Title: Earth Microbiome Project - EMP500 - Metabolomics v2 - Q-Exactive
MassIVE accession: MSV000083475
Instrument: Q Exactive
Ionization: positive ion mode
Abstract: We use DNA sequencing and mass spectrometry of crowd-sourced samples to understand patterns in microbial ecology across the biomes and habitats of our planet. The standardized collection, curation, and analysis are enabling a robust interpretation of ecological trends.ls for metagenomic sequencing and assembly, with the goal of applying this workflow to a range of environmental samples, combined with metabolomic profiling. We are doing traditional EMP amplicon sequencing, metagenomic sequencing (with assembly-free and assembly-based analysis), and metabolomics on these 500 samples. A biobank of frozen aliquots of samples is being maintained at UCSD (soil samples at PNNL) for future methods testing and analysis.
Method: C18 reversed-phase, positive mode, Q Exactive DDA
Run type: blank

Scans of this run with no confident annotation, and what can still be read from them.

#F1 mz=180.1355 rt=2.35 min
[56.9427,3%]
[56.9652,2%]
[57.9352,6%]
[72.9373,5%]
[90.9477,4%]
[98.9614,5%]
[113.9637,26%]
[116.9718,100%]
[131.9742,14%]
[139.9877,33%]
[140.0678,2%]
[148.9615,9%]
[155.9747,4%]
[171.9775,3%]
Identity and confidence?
The ion is C9H19NNaO+. Another ion of the same compound would help confirm this. Some main peaks are unassigned, so the spectrum may be mixed.

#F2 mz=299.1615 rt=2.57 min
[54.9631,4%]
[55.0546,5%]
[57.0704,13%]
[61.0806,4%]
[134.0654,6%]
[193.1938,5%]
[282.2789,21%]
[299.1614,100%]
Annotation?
The ion is C17H24NaO3+. Another ion of the same compound would help confirm this.

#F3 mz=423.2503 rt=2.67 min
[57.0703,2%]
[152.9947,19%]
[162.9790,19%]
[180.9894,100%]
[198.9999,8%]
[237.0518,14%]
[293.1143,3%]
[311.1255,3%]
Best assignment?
[M+H]+ of C20H39O7P, probably dibutyl 2-dibutoxyphosphorylbutanedioate, CCCCOC(=O)CC(C(=O)OCCCC)P(=O)(OCCCC)OCCCC.
Ranked candidates for C20H39O7P [M+H]+: dibutyl 2-dibutoxyphosphorylbutanedioate, CCCCOC(=O)CC(C(=O)OCCCC)P(=O)(OCCCC)OCCCC (0.74) | none of these (0.26)
Peaks: 152.9947 = C3H6O5P+ | 162.9790 = C4H4O5P+ | 180.9894 = C4H6O6P+ | 198.9999 = C4H8O7P+ | 237.0518 = C8H14O6P+

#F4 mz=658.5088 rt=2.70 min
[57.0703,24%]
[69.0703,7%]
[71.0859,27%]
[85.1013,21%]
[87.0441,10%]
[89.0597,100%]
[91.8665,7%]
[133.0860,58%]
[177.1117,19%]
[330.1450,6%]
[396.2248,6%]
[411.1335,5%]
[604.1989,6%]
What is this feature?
Tentatively C13-Alcohol-10-ethoxylate, CCCCCCCCCCCCCOCCOCCOCCOCCOCCOCCOCCOCCOCCOCCO or a related isomer (C33H68O11, [M+NH4]+).
Ranked candidates for C33H68O11 [M+NH4]+: C13-Alcohol-10-ethoxylate, CCCCCCCCCCCCCOCCOCCOCCOCCOCCOCCOCCOCCOCCOCCO (0.38) | CC(C)CCCCCCCCCCOCCOCCOCCOCCOCCOCCOCCOCCOCCOCCO (0.04) | none of these (0.58)
Peaks: 57.0703 = C4H9+ | 69.0703 = C5H9+ | 71.0859 = C5H11+ | 85.1013 = C6H13+ | 87.0441 = C4H7O2+ | 89.0597 = C4H9O2+ | 133.0860 = C6H13O3+ | 177.1117 = C8H17O4+

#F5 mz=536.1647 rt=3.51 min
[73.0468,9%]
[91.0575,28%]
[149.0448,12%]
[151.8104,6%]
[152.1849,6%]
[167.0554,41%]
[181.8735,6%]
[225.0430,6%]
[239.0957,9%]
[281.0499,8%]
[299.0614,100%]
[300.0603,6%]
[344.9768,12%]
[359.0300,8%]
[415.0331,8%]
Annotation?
Reads as siloxane background ion.

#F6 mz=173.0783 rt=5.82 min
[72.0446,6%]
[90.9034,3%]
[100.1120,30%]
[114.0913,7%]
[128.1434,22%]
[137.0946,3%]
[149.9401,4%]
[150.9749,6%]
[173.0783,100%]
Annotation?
No annotation.

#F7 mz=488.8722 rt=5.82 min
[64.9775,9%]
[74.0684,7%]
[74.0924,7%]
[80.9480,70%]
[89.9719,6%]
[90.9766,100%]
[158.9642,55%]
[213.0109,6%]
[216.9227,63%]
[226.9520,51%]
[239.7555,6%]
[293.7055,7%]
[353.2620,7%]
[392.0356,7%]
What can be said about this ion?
Reads as inorganic or metal-containing ion.

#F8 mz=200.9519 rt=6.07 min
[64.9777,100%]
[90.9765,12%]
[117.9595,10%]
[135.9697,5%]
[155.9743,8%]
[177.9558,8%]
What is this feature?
Reads as inorganic or metal-containing ion.
